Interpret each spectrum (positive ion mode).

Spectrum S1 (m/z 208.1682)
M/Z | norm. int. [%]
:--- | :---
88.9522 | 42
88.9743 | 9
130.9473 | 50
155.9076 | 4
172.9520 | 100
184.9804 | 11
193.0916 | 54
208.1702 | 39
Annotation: Tentative composition C11H23NNaO+. This ion alone may not settle the call. Much of the strong signal is not assigned to this ion. Eluted at 15.6 min.

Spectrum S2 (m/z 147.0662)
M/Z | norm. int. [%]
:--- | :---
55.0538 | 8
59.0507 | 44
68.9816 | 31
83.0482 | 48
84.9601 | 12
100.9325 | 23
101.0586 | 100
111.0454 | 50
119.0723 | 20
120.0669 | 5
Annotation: Ion formula C6H11O4+; adduct and structure open. This scan alone may not settle the call. Eluted at 15.5 min.

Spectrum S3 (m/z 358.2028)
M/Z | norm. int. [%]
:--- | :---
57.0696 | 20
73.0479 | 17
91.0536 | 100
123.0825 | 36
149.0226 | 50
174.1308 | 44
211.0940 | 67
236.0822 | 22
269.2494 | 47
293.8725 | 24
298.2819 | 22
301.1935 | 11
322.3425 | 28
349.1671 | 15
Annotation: Tentative composition C21H28NO4+. Much of the strong signal is not assigned to this ion. Eluted at 15.7 min.

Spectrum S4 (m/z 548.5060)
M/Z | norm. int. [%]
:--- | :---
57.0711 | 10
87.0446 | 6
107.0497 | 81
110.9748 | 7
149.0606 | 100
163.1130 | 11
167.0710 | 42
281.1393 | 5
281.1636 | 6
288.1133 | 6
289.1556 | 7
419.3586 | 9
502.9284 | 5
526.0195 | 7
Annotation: Likely Irganox 1076, CCCCCCCCCCCCCCCCCCOC(=O)CCc1cc(C(C)(C)C)c(O)c(C(C)(C)C)c1 or a close isomer (C35H62O3, [M+NH4]+). Class: Fatty Acyls. This scan alone may not settle the call. Eluted at 15.6 min.
Annotated peaks: 167.0710 = C9H11O3+; 163.1130 = C11H15O+; 149.0606 = C9H9O2+; 107.0497 = C7H7O+; 87.0446 = C4H7O2+
Ranked candidates for C35H62O3 [M+NH4]+: 0.78 Irganox 1076, CCCCCCCCCCCCCCCCCCOC(=O)CCc1cc(C(C)(C)C)c(O)c(C(C)(C)C)c1; 0.22 something else

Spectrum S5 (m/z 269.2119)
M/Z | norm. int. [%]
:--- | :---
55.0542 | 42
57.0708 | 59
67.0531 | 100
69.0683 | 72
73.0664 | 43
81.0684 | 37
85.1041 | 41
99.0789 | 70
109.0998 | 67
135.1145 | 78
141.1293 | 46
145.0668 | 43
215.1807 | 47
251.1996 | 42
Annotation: Ion formula C16H29O3+; adduct and structure open. Much of the strong signal is not assigned to this ion. Eluted at 15.6 min.

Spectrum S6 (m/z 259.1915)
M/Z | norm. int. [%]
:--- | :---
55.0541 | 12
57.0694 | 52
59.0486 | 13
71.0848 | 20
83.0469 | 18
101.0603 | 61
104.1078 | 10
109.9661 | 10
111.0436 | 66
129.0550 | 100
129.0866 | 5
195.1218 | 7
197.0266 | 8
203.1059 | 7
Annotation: Likely Mono(2-ethylhexyl) adipate, CCCCC(CC)COC(=O)CCCCC(=O)O or a close isomer (C14H26O4, [M+H]+). Class: Fatty Acyls. Eluted at 15.6 min.
Annotated peaks: 129.0550 = C6H9O3+ (C8H18O lost); 111.0436 = C6H7O2+ (C8H20O2 lost); 101.0603 = C5H9O2+ (C9H18O2 lost); 71.0848 = C5H11+ (C9H16O4 lost); 59.0486 = C3H7O+; 57.0694 = C4H9+; 55.0541 = C4H7+
Ranked candidates for C14H26O4 [M+H]+: 0.39 Mono(2-ethylhexyl) adipate, CCCCC(CC)COC(=O)CCCCC(=O)O; 0.04 Diisobutyl adipate, CC(C)COC(=O)CCCCC(=O)OCC(C)C; 0.57 something else

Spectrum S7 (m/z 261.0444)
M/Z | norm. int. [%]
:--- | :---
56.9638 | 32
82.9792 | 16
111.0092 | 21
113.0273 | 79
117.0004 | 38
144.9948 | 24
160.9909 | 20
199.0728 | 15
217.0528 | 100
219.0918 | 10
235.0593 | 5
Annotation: Reads as calcium adduct ion (CaC12H13O4+). Eluted at 15.8 min.

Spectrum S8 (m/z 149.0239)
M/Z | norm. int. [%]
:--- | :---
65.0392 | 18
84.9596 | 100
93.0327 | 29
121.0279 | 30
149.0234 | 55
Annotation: Tentative composition C8H5O3+. Eluted at 15.7 min.

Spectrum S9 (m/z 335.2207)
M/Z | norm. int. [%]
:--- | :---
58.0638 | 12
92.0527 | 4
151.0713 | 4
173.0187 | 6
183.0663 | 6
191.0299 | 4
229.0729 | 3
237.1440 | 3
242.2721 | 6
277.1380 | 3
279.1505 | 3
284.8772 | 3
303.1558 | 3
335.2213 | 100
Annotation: Tentative composition C18H32NaO4+. The call may need more than this one scan. Eluted at 15.5 min.

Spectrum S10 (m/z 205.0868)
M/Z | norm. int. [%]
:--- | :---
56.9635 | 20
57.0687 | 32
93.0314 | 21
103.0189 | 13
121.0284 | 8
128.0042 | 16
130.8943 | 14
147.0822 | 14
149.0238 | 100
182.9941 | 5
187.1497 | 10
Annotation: Ion formula C12H13O3+; adduct and structure open. This scan alone may not settle the call. Eluted at 15.7 min.

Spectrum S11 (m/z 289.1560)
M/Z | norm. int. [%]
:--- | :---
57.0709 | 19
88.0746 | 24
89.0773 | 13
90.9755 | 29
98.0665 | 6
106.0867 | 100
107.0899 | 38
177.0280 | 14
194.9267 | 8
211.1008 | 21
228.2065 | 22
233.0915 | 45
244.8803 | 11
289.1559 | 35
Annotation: Tentative composition C12H27NaO4P+. This ion alone may not settle the call. Much of the strong signal is not assigned to this ion. Eluted at 15.6 min.

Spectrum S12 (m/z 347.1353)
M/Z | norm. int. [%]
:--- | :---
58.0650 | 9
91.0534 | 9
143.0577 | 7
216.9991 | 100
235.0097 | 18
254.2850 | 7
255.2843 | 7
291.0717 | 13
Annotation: Losses from the precursor: C4H8 to 291.0717. No formula scored well. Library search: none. Eluted at 15.8 min.

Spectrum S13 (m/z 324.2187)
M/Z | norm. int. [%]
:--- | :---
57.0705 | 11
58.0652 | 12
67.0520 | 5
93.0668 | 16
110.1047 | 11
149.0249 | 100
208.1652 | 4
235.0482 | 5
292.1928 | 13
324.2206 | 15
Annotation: Tentative composition C18H30NO4+. Eluted at 15.8 min.

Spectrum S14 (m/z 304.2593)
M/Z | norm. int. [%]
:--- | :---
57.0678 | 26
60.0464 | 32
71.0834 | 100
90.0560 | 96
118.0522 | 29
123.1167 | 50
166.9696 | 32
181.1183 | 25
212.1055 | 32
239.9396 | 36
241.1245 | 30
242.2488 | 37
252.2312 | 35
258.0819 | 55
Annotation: No formula scored well. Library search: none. Eluted at 15.6 min.

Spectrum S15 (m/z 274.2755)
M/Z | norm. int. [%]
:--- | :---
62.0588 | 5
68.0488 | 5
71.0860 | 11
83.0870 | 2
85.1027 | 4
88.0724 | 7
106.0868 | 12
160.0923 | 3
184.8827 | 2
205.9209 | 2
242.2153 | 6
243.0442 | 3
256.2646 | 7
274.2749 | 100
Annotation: [M+H]+ of C16H35NO2; a weak lead is Lauryldiethanolamine, CCCCCCCCCCCCN(CCO)CCO or something close to it. Eluted at 15.7 min.

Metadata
Organism or sample type: Mus musculus
Mass spectrometer: 6545 Q-TOF LC/MS
Sample metadata: material: bronchoalveolar lavage fluid; latitude and longitude as deposited: 40.00 N, 83.02 W; extract: chloroform-methanol-water (1:3:1); treatment: sham (no EV treatment); health: ARDS model
Title: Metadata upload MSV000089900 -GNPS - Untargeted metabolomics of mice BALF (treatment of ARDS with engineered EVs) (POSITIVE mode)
